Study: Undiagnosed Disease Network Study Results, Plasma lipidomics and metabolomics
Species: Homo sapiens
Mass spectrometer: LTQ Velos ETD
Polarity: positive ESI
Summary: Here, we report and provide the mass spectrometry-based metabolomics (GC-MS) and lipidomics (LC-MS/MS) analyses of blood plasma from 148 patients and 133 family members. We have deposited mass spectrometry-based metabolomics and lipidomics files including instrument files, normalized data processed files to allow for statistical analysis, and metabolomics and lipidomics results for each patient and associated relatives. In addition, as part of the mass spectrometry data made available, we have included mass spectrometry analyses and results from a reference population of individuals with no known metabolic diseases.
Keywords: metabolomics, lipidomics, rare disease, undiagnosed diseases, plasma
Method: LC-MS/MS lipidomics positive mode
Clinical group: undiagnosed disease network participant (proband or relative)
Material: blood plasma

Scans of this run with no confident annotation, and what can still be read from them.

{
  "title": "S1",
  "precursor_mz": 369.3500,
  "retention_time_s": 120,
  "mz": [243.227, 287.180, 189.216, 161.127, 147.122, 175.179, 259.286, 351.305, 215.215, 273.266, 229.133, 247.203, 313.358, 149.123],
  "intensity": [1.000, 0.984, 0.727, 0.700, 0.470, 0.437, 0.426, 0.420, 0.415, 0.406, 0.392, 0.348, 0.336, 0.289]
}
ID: Composition C27H45+; not identified further. A better scan would help confirm this. Some main peaks are unassigned, so the spectrum may be mixed.

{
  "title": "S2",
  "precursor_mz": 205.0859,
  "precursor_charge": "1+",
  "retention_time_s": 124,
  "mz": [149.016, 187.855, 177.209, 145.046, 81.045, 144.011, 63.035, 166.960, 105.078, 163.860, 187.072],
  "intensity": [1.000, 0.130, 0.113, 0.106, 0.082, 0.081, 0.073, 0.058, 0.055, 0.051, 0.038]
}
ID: Tentative composition C12H13O3+. A better scan would help confirm this. Some main peaks are unassigned, so the spectrum may be mixed.

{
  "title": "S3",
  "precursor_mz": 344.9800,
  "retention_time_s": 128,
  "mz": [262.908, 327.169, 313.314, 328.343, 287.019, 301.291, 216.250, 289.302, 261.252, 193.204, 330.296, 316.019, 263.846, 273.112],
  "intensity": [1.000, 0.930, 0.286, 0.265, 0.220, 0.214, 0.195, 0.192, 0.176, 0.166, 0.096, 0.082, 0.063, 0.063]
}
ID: Likely inorganic or metal-containing ion. A better scan would help confirm this. Estimated probability 0.78.

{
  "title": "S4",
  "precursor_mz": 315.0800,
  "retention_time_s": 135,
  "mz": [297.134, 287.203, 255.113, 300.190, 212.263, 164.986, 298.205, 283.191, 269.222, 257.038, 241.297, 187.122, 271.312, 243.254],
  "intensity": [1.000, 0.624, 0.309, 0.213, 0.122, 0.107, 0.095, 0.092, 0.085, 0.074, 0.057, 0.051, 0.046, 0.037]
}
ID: Tentative composition C10H16N2NaO8+. This ion alone may not settle the call. Some main peaks are unassigned, so the spectrum may be mixed.

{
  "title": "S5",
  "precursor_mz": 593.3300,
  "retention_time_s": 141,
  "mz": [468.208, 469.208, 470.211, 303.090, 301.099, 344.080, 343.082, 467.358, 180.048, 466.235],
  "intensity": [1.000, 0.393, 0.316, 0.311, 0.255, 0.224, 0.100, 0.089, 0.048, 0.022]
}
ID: Composition C33H45N4O6+; not identified further. A better scan would help confirm this.

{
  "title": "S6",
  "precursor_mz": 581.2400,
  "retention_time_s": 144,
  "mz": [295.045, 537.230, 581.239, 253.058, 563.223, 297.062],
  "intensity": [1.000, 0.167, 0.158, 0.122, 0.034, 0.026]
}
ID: Tentative composition C33H33N4O6+. Likely class: Tetrapyrroles and derivatives. A better scan would help confirm this. Estimated probability 0.73.
Annotated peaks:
- m/z 253.058 C11H11NO6+•
- m/z 581.239 C33H33N4O6+ (precursor)

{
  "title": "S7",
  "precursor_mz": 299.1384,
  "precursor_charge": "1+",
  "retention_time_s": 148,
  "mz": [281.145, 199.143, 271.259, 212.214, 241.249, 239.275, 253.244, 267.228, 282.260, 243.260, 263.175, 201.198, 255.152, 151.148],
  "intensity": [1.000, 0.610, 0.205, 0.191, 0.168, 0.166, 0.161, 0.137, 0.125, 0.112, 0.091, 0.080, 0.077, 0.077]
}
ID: Tentative composition C17H19N2O3+. A better scan would help confirm this. Some main peaks are unassigned, so the spectrum may be mixed.

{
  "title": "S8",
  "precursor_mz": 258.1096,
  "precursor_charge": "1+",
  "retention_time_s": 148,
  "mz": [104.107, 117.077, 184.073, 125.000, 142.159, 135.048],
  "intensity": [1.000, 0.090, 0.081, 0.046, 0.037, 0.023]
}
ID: By mass alone: 104.107 C5H14NO+. Ranked ion formulas (unconfirmed): C8H21NO6P+ 0.31; C10H21KNO4+ 0.22. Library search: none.

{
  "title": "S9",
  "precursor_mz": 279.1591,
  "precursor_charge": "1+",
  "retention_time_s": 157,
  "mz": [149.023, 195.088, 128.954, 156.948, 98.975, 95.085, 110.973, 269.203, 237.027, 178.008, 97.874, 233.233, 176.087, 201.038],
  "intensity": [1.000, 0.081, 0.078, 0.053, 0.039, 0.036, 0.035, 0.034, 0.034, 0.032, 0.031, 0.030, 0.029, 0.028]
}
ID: C16H23O4+; most likely C16H22O4 as [M+H]+. No structure assigned. Likely class: Benzene and substituted derivatives. A better scan would help confirm this. Estimated probability 0.86.
Chance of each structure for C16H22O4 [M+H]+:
- Dibutyl phthalate, CCCCOC(=O)c1ccccc1C(=O)OCCCC (30%)
- Diisobutyl phthalate, CC(C)COC(=O)c1ccccc1C(=O)OCC(C)C (7%)
- MEHP, CCCCC(CC)COC(=O)c1ccccc1C(=O)O (4%)
- Octyl hydrogen phthalate, CCCCCCCCOC(=O)c1ccccc1C(=O)O (4%)
- other (55%)
Annotated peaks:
- m/z 149.023 C8H5O3+

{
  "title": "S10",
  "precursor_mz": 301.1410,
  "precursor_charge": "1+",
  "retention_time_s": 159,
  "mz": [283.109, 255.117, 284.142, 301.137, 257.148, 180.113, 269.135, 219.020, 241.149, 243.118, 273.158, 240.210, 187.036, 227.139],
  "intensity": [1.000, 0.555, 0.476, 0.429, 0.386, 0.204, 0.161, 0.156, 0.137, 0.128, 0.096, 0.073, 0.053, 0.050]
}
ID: Tentative composition C16H22NaO4+. A better scan would help confirm this. Some main peaks are unassigned, so the spectrum may be mixed.

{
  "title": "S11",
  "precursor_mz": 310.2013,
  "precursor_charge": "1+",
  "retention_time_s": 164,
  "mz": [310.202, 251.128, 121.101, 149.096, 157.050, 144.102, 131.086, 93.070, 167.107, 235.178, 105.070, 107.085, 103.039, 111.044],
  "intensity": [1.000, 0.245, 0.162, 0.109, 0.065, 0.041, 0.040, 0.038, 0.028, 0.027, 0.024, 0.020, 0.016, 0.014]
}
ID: Tentative composition C17H28NO4+. Likely class: Fatty Acyls. Estimated probability 0.75.
Annotated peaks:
- m/z 93.070 C7H9+
- m/z 103.039 C4H7O3+
- m/z 105.070 C8H9+
- m/z 107.085 C8H11+
- m/z 111.044 C6H7O2+
- m/z 121.101 C9H13+
- m/z 131.086 C10H11+
- m/z 144.102 C7H14NO2+
- m/z 149.096 C10H13O+
- m/z 157.050 C7H9O4+
- m/z 167.107 C10H15O2+
- m/z 251.128 C14H19O4+
- m/z 310.202 C17H28NO4+ (precursor)

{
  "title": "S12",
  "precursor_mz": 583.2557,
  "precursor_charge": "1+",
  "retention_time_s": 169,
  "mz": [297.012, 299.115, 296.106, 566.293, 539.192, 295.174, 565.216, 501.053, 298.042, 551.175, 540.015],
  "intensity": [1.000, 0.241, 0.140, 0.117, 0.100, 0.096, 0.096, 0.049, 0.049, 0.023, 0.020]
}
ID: Tentative composition C33H35N4O6+. A better scan would help confirm this.

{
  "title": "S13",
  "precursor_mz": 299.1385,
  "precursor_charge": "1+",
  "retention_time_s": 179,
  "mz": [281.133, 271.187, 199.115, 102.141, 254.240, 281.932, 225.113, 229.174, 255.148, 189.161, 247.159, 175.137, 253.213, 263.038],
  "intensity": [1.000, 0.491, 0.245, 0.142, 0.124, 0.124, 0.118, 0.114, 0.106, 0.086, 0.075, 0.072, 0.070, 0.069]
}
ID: Tentative composition C17H19N2O3+. Some main peaks are unassigned, so the spectrum may be mixed.

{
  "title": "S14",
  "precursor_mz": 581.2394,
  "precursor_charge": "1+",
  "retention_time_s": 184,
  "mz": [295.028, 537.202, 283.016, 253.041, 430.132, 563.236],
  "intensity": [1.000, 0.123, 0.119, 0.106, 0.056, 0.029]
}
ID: Tentative composition C33H33N4O6+. A better scan would help confirm this.

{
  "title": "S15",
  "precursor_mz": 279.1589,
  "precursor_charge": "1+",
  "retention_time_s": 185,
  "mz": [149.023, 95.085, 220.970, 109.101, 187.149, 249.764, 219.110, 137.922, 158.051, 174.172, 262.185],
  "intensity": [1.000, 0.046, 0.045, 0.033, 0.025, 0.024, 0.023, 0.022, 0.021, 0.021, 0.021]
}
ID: C16H23O4+; most likely C16H22O4 as [M+H]+. No structure assigned. Likely class: Benzene and substituted derivatives. Estimated probability 0.94.
Chance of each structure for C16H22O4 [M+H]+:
- Dibutyl phthalate, CCCCOC(=O)c1ccccc1C(=O)OCCCC (30%)
- Diisobutyl phthalate, CC(C)COC(=O)c1ccccc1C(=O)OCC(C)C (11%)
- MEHP, CCCCC(CC)COC(=O)c1ccccc1C(=O)O (8%)
- Octyl hydrogen phthalate, CCCCCCCCOC(=O)c1ccccc1C(=O)O (5%)
- other (46%)
Annotated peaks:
- m/z 95.085 C7H11+
- m/z 149.023 C8H5O3+

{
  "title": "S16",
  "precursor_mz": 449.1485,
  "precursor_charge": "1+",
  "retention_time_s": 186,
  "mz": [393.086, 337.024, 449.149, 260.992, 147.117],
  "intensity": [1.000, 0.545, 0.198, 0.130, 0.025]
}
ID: Mass differences fit C4H8 to 393.086. Ranked ion formulas (unconfirmed): C20H25N4O6S+ 0.32. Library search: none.

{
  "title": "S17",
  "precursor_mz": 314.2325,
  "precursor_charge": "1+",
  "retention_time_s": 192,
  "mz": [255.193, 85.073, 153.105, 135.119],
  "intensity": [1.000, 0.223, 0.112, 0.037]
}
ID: Tentative composition C17H32NO4+. A better scan would help confirm this.

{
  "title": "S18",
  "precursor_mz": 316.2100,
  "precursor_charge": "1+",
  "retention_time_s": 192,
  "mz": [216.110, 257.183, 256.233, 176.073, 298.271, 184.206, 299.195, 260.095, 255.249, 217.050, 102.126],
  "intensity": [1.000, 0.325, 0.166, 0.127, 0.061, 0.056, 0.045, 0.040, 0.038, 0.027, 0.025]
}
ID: Tentative composition C16H30NO5+. A better scan would help confirm this. Some main peaks are unassigned, so the spectrum may be mixed.

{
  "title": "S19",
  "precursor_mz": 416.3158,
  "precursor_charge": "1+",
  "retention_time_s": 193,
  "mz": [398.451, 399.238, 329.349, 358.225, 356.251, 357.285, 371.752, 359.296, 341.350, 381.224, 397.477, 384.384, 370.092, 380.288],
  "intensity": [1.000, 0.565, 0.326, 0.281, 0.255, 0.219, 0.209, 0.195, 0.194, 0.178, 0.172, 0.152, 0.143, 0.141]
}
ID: Tentative composition C26H42NO3+. A better scan would help confirm this.

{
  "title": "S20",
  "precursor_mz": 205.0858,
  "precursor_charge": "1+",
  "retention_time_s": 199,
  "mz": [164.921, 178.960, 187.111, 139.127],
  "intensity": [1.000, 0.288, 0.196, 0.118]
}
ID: Tentative composition C12H13O3+. A better scan would help confirm this.

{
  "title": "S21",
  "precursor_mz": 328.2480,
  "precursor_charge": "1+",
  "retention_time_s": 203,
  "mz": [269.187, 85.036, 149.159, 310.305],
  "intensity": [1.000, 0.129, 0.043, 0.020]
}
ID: Composition C18H34NO4+; not identified further. A better scan would help confirm this. Some main peaks are unassigned, so the spectrum may be mixed.

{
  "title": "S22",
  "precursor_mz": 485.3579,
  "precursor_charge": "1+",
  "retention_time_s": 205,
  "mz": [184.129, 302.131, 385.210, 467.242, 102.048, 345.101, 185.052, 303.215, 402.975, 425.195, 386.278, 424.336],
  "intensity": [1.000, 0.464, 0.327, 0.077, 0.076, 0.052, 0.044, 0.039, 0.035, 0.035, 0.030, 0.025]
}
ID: Composition C26H49N2O6+; not identified further. A better scan would help confirm this. Some main peaks are unassigned, so the spectrum may be mixed.

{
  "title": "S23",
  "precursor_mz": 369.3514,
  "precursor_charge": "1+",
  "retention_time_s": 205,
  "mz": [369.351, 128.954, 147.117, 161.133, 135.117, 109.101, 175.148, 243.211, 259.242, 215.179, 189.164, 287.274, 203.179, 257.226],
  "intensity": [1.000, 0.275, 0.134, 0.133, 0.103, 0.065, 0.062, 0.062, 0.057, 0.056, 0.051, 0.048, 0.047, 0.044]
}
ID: [M+H-H2O]+ of C27H46O; best candidate, uncertain: Cholesterol, CC(C)CCCC(C)C1CCC2C3CC=C4CC(O)CCC4(C)C3CCC12C. Estimated probability 0.60.
Chance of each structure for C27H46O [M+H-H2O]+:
- Cholesterol, CC(C)CCCC(C)C1CCC2C3CC=C4CC(O)CCC4(C)C3CCC12C (60%)
- other (40%)
Annotated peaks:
- m/z 109.101 C8H13+
- m/z 135.117 C10H15+
- m/z 147.117 C11H15+
- m/z 161.133 C12H17+
- m/z 175.148 C13H19+
- m/z 189.164 C14H21+
- m/z 203.179 C15H23+
- m/z 215.179 C16H23+
- m/z 243.211 C18H27+
- m/z 257.226 C19H29+
- m/z 259.242 C19H31+
- m/z 287.274 C21H35+
- m/z 369.351 C27H45+ (precursor)

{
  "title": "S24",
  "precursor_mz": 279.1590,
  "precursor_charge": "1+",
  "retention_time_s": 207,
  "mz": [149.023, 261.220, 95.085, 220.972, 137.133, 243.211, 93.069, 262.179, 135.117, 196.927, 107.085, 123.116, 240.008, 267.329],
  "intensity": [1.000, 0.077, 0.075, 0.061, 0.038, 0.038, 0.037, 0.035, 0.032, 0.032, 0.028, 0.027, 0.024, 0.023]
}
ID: C16H23O4+; most likely C16H22O4 as [M+H]+. No structure assigned. Likely class: Benzene and substituted derivatives. Estimated probability 0.93.
Chance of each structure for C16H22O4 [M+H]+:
- Dibutyl phthalate, CCCCOC(=O)c1ccccc1C(=O)OCCCC (30%)
- Diisobutyl phthalate, CC(C)COC(=O)c1ccccc1C(=O)OCC(C)C (11%)
- MEHP, CCCCC(CC)COC(=O)c1ccccc1C(=O)O (8%)
- Octyl hydrogen phthalate, CCCCCCCCOC(=O)c1ccccc1C(=O)O (5%)
- other (46%)
Annotated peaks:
- m/z 95.085 C7H11+
- m/z 149.023 C8H5O3+

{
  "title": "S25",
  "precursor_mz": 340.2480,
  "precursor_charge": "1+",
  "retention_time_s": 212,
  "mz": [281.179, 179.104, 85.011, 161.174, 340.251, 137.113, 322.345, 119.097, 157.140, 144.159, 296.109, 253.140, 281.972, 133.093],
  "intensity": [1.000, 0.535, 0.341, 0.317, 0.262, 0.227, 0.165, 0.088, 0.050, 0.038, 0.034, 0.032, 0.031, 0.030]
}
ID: Tentative composition C19H34NO4+. A better scan would help confirm this. Some main peaks are unassigned, so the spectrum may be mixed.

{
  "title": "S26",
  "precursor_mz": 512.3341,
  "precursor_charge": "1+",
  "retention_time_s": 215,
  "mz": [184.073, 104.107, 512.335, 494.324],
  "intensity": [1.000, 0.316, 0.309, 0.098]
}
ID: Tentatively the lipid LPC 16:0;O (C24H50NO8P, [M+H]+). Estimated probability 0.99.
Annotated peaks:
- m/z 104.107 C5H14NO+
- m/z 184.073 C5H15NO4P+
- m/z 494.324 C24H49NO7P+
- m/z 512.335 C24H51NO8P+ (precursor)

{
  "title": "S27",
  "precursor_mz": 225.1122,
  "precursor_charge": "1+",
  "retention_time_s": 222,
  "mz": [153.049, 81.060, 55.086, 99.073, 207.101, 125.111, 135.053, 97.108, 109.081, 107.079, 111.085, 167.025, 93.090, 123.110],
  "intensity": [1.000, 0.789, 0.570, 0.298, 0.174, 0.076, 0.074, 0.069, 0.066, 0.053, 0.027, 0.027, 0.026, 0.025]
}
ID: Tentative composition C12H17O4+. A better scan would help confirm this. Some main peaks are unassigned, so the spectrum may be mixed.

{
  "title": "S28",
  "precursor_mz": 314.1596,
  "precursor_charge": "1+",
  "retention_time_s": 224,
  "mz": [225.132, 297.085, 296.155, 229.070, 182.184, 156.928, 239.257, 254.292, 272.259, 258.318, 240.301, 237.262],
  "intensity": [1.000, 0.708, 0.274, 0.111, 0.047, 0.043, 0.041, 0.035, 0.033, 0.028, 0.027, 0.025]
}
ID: Tentative composition C15H24NO6+. A better scan would help confirm this.

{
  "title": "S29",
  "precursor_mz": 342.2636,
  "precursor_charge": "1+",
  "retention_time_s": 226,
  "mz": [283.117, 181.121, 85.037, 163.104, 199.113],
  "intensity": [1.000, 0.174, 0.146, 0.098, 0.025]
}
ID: Tentative composition C19H36NO4+. A better scan would help confirm this. Some main peaks are unassigned, so the spectrum may be mixed.
